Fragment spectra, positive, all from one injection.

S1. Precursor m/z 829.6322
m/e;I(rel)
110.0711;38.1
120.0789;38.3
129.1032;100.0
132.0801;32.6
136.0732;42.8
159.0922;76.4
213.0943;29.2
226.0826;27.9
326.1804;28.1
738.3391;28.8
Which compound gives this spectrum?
Small ions: 132.0801 C9H10N+. RT 5.6 min.

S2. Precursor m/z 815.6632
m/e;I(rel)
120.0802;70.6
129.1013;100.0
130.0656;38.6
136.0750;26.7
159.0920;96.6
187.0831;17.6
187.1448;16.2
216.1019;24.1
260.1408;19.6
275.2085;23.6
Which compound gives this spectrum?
Small ions: 130.0656 C9H8N+, 120.0802 C8H10N+. Often a marker: 130.0656 (indole methylene), 120.0802 (phenylalanine immonium); isomers are possible. RT 5.6 min.

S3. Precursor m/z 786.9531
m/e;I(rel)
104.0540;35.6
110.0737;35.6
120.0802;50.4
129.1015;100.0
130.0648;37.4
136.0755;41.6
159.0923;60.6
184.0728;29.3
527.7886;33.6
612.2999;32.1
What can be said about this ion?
Small ions: 130.0648 C9H8N+, 120.0802 C8H10N+. Often a marker: 130.0648 (indole methylene), 120.0802 (phenylalanine immonium); isomers are possible. RT 5.6 min.

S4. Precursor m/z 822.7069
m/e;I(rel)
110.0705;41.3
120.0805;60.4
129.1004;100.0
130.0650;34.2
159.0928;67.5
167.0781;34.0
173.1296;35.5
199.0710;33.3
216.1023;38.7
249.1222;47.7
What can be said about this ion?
Small ions: 130.0650 C9H8N+, 120.0805 C8H10N+. Often a marker: 130.0650 (indole methylene), 120.0805 (phenylalanine immonium); isomers are possible. RT 5.6 min.

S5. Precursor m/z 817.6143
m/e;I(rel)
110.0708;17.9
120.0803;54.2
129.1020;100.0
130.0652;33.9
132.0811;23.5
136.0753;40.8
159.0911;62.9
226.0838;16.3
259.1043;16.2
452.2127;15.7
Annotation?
Small ions: 132.0811 C9H10N+, 130.0652 C9H8N+, 120.0803 C8H10N+. Often a marker: 130.0652 (indole methylene), 120.0803 (phenylalanine immonium); isomers are possible. RT 5.7 min.

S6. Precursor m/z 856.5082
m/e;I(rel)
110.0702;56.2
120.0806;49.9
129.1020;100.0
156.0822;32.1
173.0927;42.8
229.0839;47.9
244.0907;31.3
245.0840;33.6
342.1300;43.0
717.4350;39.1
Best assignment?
Small ions: 120.0806 C8H10N+. Often a marker: 120.0806 (phenylalanine immonium); isomers are possible. RT 5.8 min.

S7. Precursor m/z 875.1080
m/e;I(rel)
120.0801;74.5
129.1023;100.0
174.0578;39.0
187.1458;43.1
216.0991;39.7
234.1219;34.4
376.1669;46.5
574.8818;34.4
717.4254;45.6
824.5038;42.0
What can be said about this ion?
Small ions: 120.0801 C8H10N+. Often a marker: 120.0801 (phenylalanine immonium); isomers are possible. RT 5.9 min.

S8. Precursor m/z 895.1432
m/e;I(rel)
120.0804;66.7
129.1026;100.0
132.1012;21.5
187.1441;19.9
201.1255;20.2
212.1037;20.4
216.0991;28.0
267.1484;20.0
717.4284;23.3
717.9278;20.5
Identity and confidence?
Small ions: 120.0804 C8H10N+. Often a marker: 120.0804 (phenylalanine immonium); isomers are possible. RT 6.0 min.

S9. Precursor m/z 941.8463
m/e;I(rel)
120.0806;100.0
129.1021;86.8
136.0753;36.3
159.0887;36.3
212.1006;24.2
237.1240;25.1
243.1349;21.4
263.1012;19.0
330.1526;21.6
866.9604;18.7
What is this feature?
Small ions: 120.0806 C8H10N+. Often a marker: 120.0806 (phenylalanine immonium); isomers are possible. RT 6.0 min.

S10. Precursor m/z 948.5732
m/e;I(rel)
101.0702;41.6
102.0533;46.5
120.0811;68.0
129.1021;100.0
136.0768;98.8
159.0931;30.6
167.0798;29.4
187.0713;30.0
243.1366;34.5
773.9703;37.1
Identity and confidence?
Small ions: 120.0811 C8H10N+, 101.0702 C4H9N2O+. Often a marker: 120.0811 (phenylalanine immonium); isomers are possible. RT 6.0 min.

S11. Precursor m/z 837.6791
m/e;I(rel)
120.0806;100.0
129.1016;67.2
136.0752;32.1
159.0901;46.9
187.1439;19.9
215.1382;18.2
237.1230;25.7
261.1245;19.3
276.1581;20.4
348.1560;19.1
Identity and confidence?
Small ions: 120.0806 C8H10N+. Often a marker: 120.0806 (phenylalanine immonium); isomers are possible. RT 6.0 min.

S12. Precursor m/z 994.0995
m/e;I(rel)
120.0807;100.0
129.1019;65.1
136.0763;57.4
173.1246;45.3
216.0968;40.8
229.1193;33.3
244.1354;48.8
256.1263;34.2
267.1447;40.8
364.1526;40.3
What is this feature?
Small ions: 136.0763 C8H10NO+, 120.0807 C8H10N+. Often a marker: 136.0763 (tyrosine immonium), 120.0807 (phenylalanine immonium); isomers are possible. RT 6.0 min.

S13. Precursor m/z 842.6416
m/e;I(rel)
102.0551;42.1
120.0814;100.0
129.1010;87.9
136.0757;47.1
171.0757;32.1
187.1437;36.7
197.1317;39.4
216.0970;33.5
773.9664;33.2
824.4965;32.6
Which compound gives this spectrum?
Small ions: 120.0814 C8H10N+, 102.0551 C4H8NO2+. Often a marker: 120.0814 (phenylalanine immonium); isomers are possible. RT 6.1 min.

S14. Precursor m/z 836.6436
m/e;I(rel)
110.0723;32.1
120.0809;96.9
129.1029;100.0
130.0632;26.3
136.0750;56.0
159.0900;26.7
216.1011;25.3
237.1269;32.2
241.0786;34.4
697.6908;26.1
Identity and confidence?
Small ions: 120.0809 C8H10N+. Often a marker: 120.0809 (phenylalanine immonium); isomers are possible. RT 6.1 min.

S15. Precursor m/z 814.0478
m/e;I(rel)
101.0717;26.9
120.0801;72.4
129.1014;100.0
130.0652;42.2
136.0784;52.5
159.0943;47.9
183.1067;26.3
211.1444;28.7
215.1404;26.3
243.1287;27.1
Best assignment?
Small ions: 130.0652 C9H8N+, 120.0801 C8H10N+, 101.0717 C4H9N2O+. Often a marker: 130.0652 (indole methylene), 120.0801 (phenylalanine immonium); isomers are possible. RT 6.3 min.

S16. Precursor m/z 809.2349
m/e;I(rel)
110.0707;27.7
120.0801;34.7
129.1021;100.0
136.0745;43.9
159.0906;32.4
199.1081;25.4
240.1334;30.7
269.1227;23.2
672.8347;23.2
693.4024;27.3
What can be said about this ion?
Small ions: 120.0801 C8H10N+. Often a marker: 120.0801 (phenylalanine immonium); isomers are possible. RT 6.4 min.

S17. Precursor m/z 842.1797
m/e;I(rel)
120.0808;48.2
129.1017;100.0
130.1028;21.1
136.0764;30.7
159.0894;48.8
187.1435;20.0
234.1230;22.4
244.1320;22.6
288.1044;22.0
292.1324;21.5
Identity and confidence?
Small ions: 136.0764 C8H10NO+, 120.0808 C8H10N+. Often a marker: 136.0764 (tyrosine immonium), 120.0808 (phenylalanine immonium); isomers are possible. RT 6.4 min.

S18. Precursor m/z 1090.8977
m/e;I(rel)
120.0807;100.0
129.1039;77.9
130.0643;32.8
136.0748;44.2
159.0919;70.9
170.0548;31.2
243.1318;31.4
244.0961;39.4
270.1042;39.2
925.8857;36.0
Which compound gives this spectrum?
Small ions: 130.0643 C9H8N+, 120.0807 C8H10N+. Often a marker: 130.0643 (indole methylene), 120.0807 (phenylalanine immonium); isomers are possible. RT 6.5 min.

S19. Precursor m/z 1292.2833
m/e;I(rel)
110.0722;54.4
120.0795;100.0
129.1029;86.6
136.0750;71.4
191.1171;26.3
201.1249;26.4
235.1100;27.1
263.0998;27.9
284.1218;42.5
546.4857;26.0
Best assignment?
Not annotated. RT 6.5 min.

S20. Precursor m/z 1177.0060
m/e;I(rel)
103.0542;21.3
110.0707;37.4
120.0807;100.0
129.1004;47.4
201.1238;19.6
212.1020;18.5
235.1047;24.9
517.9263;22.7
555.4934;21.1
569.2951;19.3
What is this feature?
Small ions: 120.0807 C8H10N+, 103.0542 C8H7+. Often a marker: 120.0807 (phenylalanine immonium); isomers are possible. RT 6.5 min.

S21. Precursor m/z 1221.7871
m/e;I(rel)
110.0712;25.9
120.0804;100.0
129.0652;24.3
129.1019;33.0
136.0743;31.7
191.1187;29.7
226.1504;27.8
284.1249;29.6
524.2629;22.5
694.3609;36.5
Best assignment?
Small ions: 120.0804 C8H10N+. Often a marker: 120.0804 (phenylalanine immonium); isomers are possible. RT 6.5 min.

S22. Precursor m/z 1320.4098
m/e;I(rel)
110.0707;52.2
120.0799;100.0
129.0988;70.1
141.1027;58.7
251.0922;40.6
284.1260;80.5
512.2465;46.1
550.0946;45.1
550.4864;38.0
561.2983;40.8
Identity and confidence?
Small ions: 141.1027 C7H13N2O+, 120.0799 C8H10N+. Often a marker: 120.0799 (phenylalanine immonium); isomers are possible. RT 6.6 min.

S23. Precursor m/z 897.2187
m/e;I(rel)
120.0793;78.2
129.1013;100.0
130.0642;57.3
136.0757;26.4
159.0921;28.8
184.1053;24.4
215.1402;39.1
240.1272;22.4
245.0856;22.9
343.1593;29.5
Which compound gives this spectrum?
Small ions: 130.0642 C9H8N+. Often a marker: 130.0642 (indole methylene); isomers are possible. RT 6.6 min.

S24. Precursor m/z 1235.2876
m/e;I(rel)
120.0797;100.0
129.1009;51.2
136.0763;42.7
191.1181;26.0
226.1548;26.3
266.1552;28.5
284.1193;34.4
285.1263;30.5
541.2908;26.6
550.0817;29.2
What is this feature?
Small ions: 136.0763 C8H10NO+. Often a marker: 136.0763 (tyrosine immonium); isomers are possible. RT 6.6 min.

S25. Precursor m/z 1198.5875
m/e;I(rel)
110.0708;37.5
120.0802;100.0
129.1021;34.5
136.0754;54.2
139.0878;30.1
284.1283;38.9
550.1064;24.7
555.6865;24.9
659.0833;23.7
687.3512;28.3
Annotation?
Small ions: 120.0802 C8H10N+. Often a marker: 120.0802 (phenylalanine immonium); isomers are possible. RT 6.7 min.

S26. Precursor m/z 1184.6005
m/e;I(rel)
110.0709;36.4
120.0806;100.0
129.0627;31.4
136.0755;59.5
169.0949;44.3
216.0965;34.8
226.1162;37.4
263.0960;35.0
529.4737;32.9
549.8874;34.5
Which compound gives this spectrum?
Small ions: 120.0806 C8H10N+. Often a marker: 120.0806 (phenylalanine immonium); isomers are possible. RT 6.7 min.

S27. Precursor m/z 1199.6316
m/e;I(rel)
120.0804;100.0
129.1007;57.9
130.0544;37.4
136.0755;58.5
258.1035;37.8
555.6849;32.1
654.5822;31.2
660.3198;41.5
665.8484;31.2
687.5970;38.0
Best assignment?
Small ions: 120.0804 C8H10N+. Often a marker: 120.0804 (phenylalanine immonium); isomers are possible. RT 6.7 min.

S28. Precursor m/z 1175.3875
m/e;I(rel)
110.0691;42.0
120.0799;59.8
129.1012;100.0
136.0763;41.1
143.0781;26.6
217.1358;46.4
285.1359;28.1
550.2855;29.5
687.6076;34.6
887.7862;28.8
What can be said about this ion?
Small ions: 136.0763 C8H10NO+, 120.0799 C8H10N+. Often a marker: 136.0763 (tyrosine immonium), 120.0799 (phenylalanine immonium); isomers are possible. RT 6.7 min.

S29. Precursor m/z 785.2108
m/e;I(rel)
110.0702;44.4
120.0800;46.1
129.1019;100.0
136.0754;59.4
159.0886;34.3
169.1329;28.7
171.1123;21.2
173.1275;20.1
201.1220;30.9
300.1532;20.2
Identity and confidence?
Small ions: 120.0800 C8H10N+. Often a marker: 120.0800 (phenylalanine immonium); isomers are possible. RT 6.8 min.

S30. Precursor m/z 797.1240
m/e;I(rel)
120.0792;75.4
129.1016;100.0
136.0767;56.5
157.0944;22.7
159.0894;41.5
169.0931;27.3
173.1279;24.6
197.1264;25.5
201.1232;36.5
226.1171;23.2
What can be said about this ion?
Not annotated. RT 6.8 min.

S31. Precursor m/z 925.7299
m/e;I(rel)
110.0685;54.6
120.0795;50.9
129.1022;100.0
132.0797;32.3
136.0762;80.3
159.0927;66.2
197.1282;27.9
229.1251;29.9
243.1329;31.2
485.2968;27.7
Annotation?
Small ions: 136.0762 C8H10NO+. Often a marker: 136.0762 (tyrosine immonium); isomers are possible. RT 6.8 min.

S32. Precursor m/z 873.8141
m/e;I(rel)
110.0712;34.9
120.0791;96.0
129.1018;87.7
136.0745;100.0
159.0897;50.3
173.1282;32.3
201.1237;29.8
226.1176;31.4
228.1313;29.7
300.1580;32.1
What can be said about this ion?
Unknown. RT 6.8 min.

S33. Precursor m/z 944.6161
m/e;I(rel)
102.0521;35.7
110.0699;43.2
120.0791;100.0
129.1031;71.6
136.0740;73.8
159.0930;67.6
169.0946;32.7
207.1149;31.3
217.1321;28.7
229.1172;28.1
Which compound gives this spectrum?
Unassigned. RT 6.9 min.

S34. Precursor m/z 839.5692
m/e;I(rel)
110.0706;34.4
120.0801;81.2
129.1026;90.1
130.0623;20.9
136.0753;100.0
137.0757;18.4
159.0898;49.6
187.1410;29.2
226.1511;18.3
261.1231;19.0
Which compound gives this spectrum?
Small ions: 120.0801 C8H10N+. Often a marker: 120.0801 (phenylalanine immonium); isomers are possible. RT 6.9 min.

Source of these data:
Organism: Mus musculus
MS platform: maXis
Preparation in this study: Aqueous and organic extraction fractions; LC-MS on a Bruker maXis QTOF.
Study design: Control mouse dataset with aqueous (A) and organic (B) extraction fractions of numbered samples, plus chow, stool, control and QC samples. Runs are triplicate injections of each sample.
Extract: aqueous
Title: Mouse dataset
